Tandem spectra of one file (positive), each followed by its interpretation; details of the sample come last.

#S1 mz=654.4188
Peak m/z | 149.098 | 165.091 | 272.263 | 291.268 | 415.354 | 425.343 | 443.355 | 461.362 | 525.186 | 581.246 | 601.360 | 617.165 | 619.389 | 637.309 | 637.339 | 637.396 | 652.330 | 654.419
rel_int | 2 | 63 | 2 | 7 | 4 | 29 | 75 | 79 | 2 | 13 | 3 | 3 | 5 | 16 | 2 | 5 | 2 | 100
Tentative formulas, best first: C35H60NO10+ (69% of fragment height). It comes off at 60 s.

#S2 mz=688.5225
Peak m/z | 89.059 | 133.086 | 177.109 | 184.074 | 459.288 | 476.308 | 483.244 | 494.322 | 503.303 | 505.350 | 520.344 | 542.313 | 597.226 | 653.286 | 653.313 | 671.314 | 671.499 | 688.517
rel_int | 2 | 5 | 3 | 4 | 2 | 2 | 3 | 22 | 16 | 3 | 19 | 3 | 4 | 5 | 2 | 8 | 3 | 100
Mass differences fit NH3 to 671.499. Low-mass fragments fit 89.059 C4H9O2+. Tentative formulas, best first: C38H75NO7P+ (57% of fragment height). It comes off at 82 s.

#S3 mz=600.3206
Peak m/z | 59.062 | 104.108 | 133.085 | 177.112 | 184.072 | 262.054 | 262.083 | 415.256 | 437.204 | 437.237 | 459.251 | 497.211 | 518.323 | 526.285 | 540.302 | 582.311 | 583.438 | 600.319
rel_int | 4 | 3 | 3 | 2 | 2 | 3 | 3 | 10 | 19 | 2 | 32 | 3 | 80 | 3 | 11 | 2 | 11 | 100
Mass differences fit C2H4O2 to 540.302. Tentative formulas, best first: C30H52NO7P2+ (89% of fragment height). It comes off at 109 s.

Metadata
Organism or sample type: Homo sapiens
Clinical group: healthy control
Method: positive mode QTOF
Material: fasted plasma
Project: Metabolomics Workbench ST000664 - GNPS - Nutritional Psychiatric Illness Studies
